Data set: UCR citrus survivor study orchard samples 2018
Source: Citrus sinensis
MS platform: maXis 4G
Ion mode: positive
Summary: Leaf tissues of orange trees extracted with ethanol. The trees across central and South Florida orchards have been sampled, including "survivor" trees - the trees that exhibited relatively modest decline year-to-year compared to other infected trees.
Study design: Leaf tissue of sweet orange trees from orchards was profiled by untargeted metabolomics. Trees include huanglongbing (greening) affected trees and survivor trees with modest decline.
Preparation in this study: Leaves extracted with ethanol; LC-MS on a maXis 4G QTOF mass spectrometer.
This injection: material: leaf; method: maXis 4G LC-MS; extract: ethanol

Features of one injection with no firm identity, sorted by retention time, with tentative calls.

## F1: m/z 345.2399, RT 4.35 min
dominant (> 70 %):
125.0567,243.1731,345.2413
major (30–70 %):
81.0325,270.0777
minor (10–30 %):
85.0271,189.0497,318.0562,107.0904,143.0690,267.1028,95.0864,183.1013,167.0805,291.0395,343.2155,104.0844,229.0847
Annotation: Tentative composition C20H34NaO3+.

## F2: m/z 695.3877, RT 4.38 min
dominant (> 70 %):
695.3877 [precursor]
major (30–70 %):
284.1389 [C16H18N3O2+],256.1429 [C13H16N6+•],355.1762
minor (10–30 %):
207.0645 [C11H11O4+],159.0916 [C10H11N2+],177.0538 [C10H9O3+],483.2306 [C19H31N8O7+]
trace (≤ 10 %):
597.3175 [C34H41N6O4+ (loss of CH10N2O3)],468.2615 [C25H34N5O4+],125.0696,187.0879,167.0764,257.1437,397.0885 [C17H13N6O6+],497.2888,145.0508 [C7H5N4+],324.0907
Annotation: Tentative composition C35H51N8O7+.

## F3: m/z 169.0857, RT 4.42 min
dominant (> 70 %):
81.0689 [C6H9+ (loss of C3H4O3)],141.0901 [C8H13O2+ (loss of CO)]
major (30–70 %):
109.0647 [C7H9O+ (loss of C2H4O2)]
minor (10–30 %):
79.0539 [C6H7+ (loss of C3H6O3)],77.9160
trace (≤ 10 %):
147.0454,156.0526,145.0460,111.9456,140.0382,129.0396,128.0832,98.9679,125.9803,127.0764,98.0951,85.0624,141.1711
Annotation: The ion is C9H13O3+. This scan alone may not settle the call.

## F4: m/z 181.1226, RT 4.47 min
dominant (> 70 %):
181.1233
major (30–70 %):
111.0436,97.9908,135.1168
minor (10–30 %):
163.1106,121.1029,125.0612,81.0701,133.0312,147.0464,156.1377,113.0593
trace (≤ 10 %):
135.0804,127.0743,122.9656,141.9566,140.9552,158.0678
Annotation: The ion is C11H17O2+.

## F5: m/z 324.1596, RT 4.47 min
dominant (> 70 %):
105.0337 [C7H5O+]
minor (10–30 %):
281.0786,324.1581 [precursor],202.1241,239.0703 [C15H11O3+ (loss of C5H11N)],241.0509
trace (≤ 10 %):
297.1089,271.0986,306.1485 [C20H20NO2+ (loss of H2O)],106.0374,255.0603,203.1296,257.0922,285.1143,160.0744,213.0575
Annotation: Tentative composition C20H22NO3+. This scan alone may not settle the call.

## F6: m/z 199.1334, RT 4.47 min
dominant (> 70 %):
181.1218 [C11H17O2+ (loss of H2O)]
major (30–70 %):
111.0442 [C6H7O2+ (loss of C5H12O)]
minor (10–30 %):
127.0752 [C7H11O2+ (loss of C4H8O)],155.0688,169.0851 [C9H13O3+ (loss of C2H6)],141.0886,95.0477,163.1108 [C11H15O+ (loss of 2 H2O)],125.0591 [C7H9O2+ (loss of C4H10O)],123.0427,145.0991
trace (≤ 10 %):
135.1190,109.0623,85.0620,107.0850 [C8H11+ (loss of C3H8O3)],173.0755,153.1269 [C10H17O+ (loss of CH2O2)],119.0860 [C9H11+ (loss of C2H8O3)]
Annotation: C11H19O3+; most likely C11H18O3 as [M+H]+. No structure assigned. This scan alone may not settle the call.

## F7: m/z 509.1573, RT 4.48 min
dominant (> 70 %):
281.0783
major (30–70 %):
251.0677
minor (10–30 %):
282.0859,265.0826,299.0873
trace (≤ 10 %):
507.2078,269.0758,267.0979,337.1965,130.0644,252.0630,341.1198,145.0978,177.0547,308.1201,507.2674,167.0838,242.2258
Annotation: Likely metal adduct ion.

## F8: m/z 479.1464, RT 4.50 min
dominant (> 70 %):
251.0680 [C14H12NaO3+]
minor (10–30 %):
269.0782 [C14H14NaO4+],252.0748 [C14H13NaO3+•]
trace (≤ 10 %):
253.0801,270.0797,137.0585,223.0922,145.1032,371.1001
Annotation: Tentative composition C28H24NaO6+. This scan alone may not settle the call.

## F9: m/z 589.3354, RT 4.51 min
dominant (> 70 %):
589.3354 [precursor],571.3198
major (30–70 %):
561.3431
minor (10–30 %):
86.0966 [C5H12N+],572.3239,120.0801 [C8H10N+],171.1129 [C8H15N2O2+],188.1465,254.1500 [C12H20N3O3+],458.2426 [C28H32N3O3+ (loss of CH13N3O4)],273.1610,245.1648 [C15H21N2O+],311.1690,233.1636 [C12H19N5+•],318.1833,396.2589 [C19H34N5O4+ (loss of C10H11NO3)],121.0845,424.2602 [C25H34N3O3+ (loss of C4H11N3O4)]
Annotation: C29H45N6O7+; most likely C29H44N6O7 as [M+H]+. No structure assigned. Class: Carboxylic acids and derivatives.

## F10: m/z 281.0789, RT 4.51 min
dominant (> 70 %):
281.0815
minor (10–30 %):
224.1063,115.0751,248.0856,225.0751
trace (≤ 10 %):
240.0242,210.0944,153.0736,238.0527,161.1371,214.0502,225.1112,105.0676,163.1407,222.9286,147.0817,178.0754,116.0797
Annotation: Fragments with one fitting formula: 115.0751 C6H11O2+. Formula: undetermined. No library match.

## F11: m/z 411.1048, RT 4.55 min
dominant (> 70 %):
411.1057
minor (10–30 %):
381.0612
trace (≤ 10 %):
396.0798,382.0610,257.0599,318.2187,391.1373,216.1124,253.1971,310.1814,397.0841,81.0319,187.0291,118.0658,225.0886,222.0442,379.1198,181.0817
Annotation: C20H20NaO8+; most likely C20H20O8 as [M+Na]+. No structure assigned.

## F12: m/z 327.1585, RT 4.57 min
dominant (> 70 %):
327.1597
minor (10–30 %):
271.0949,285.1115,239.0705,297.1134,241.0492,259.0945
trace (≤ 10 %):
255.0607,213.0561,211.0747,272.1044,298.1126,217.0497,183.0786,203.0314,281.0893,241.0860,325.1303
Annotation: The ion is C20H23O4+. This scan alone may not settle the call.

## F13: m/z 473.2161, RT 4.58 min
dominant (> 70 %):
473.2175 [precursor]
minor (10–30 %):
229.0854 [C14H13O3+],161.0594 [C10H9O2+],243.1013 [C15H15O3+],369.2052 [C23H29O4+ (loss of C3H4O4)],187.0757 [C12H11O2+],413.1965 [C24H29O6+ (loss of C2H4O2)],427.2096 [C25H31O6+ (loss of CH2O2)],455.2047 [C26H31O7+ (loss of H2O)],411.2168 [C25H31O5+ (loss of CH2O3)],245.0809 [C14H13O4+]
trace (≤ 10 %):
429.2280 [C25H33O6+ (loss of CO2)],395.1884,471.2034,351.1957 [C23H27O3+ (loss of C3H6O5)],95.0495 [C6H7O+],175.0752 [C11H11O2+],341.2081
Annotation: Tentative composition C26H33O8+.
Structure candidates for C26H32O8 [M+H]+, most likely first: CC1(C)OC2CC(=O)OCC23C1CC(O)C1(C)C3CCC2(C)C(c3ccoc3)OC(=O)C3OC321 14%; not listed 86%

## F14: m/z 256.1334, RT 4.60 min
dominant (> 70 %):
135.0807 [C9H11O+ (loss of C7H7NO)]
major (30–70 %):
229.0498,105.0333 [C7H5O+ (loss of C9H13NO)],256.1342 [precursor]
minor (10–30 %):
201.0535,227.0704,189.0550,217.0492
trace (≤ 10 %):
215.0709,136.0817,213.0528,243.0621,205.0495,226.0628,106.0391,244.0704,103.0546 [C8H7+ (loss of C8H11NO2)],161.0565
Annotation: The ion is C16H18NO2+. This scan alone may not settle the call.

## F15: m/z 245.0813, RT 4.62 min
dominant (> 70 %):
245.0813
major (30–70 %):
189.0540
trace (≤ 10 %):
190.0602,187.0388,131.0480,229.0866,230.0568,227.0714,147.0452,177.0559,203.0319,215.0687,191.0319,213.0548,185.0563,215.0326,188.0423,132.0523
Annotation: The ion is C14H13O4+. Possibly formed in the source.

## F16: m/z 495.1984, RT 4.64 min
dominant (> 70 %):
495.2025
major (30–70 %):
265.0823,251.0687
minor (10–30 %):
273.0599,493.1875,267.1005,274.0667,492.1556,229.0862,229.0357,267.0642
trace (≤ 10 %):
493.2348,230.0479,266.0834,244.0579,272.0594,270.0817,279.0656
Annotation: Formula: undetermined. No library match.

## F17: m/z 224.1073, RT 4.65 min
dominant (> 70 %):
105.0333 [C7H5O+ (loss of C8H9N)]
major (30–70 %):
224.1092 [precursor]
trace (≤ 10 %):
209.0100,106.0365,207.0289
Annotation: Tentative composition C15H14NO+.

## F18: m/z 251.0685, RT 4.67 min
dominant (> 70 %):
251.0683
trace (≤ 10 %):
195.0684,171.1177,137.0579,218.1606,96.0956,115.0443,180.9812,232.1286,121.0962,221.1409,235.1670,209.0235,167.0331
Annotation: The ion is C14H12NaO3+. Another ion of the same compound would help confirm this.

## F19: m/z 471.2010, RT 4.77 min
dominant (> 70 %):
471.2003 [precursor]
major (30–70 %):
161.0599 [C10H9O2+],425.1938 [C25H29O6+ (loss of CH2O2)]
minor (10–30 %):
427.2092,426.1994,229.0864 [C14H13O3+]
trace (≤ 10 %):
409.2008 [C25H29O5+ (loss of CH2O3)],213.0905 [C14H13O2+],95.0127 [C5H3O2+],339.1964 [C22H27O3+ (loss of C4H4O5)],407.1836 [C25H27O5+ (loss of CH2O2 + H2O)],175.1109 [C12H15O+],367.1904 [C23H27O4+ (loss of C3H4O4)],133.0641 [C9H9O+],243.1033,245.1171 [C15H17O3+],299.1275 [C18H19O4+ (loss of C8H12O4)],197.0948
Annotation: Likely Limonin, CC1(C)OC2CC(=O)OCC23C1CC(=O)C1(C)C3CCC2(C)C(c3ccoc3)OC(=O)C3OC321 (C26H30O8, [M+H]+).
Structure candidates for C26H30O8 [M+H]+, most likely first: Limonin, CC1(C)OC2CC(=O)OCC23C1CC(=O)C1(C)C3CCC2(C)C(c3ccoc3)OC(=O)C3OC321 82%; not listed 18%

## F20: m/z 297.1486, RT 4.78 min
dominant (> 70 %):
175.0388 [C10H7O3+ (loss of C9H14)]
major (30–70 %):
297.1489 [precursor]
minor (10–30 %):
147.0443 [C9H7O2+ (loss of C10H14O)]
trace (≤ 10 %):
176.0416,123.1164 [C9H15+ (loss of C10H6O3)],282.0941
Annotation: The ion is C19H21O3+. This scan alone may not settle the call.

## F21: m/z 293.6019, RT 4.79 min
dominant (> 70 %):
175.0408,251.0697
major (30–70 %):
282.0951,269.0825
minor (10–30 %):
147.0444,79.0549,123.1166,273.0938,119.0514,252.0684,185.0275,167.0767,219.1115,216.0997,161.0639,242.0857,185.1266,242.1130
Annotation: Fragments with one fitting formula: 79.0549 C6H7+. Formula: undetermined. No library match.

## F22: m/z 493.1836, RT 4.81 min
dominant (> 70 %):
266.1157 [C14H18O5+•],493.1838 [precursor]
major (30–70 %):
265.0847 [C17H13O3+]
minor (10–30 %):
272.0538,251.0708 [C16H11O3+],229.0843 [C12H14NaO3+],267.0922,252.0694
trace (≤ 10 %):
175.0353,285.1090 [C15H18NaO4+],263.1686,189.0972,284.0971,202.0485,205.0709 [C8H13O6+],447.0898,132.0830,319.9793
Annotation: Tentative composition C26H30NaO8+. This scan alone may not settle the call.
Structure candidates for C26H30O8 [M+Na]+, most likely first: bis(2,4-dimethoxyphenyl)-(3,4,5-trimethoxyphenyl)methanol, COc1ccc(C(O)(c2cc(OC)c(OC)c(OC)c2)c2ccc(OC)cc2OC)c(OC)c1 10%; not listed 90%

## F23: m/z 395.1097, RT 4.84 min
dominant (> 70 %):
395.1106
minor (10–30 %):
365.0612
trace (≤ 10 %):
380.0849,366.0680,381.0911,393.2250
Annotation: The ion is C20H20NaO7+.

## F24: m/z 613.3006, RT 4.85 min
dominant (> 70 %):
613.3004 [precursor]
major (30–70 %):
120.0804 [C8H10N+]
minor (10–30 %):
112.1115 [C7H14N+],570.2600 [C33H36N3O6+ (loss of C2H5N)],146.0954 [C10H12N+],285.1595 [C17H21N2O2+],259.1810 [C16H23N2O+],167.1176 [C9H15N2O+],242.1181 [C15H16NO2+],236.1073 [C16H14NO+]
trace (≤ 10 %):
417.1809 [C25H25N2O4+ (loss of C10H16N2O2)],571.2633,157.1328 [C8H17N2O+],282.1105,144.0801 [C10H10N+],500.2175 [C29H30N3O5+ (loss of C6H11NO)],223.0734 [C13H9N3O+•],432.2328 [C31H30NO+ (loss of C4H11N3O5)]
Annotation: C35H41N4O6+; most likely C35H40N4O6 as [M+H]+. No structure assigned. Class: Carboxylic acids and derivatives.

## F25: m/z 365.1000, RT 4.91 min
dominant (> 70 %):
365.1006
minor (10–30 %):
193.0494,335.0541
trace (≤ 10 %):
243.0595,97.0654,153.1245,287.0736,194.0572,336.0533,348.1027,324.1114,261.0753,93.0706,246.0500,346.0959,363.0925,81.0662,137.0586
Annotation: Tentative composition C19H18NaO6+.
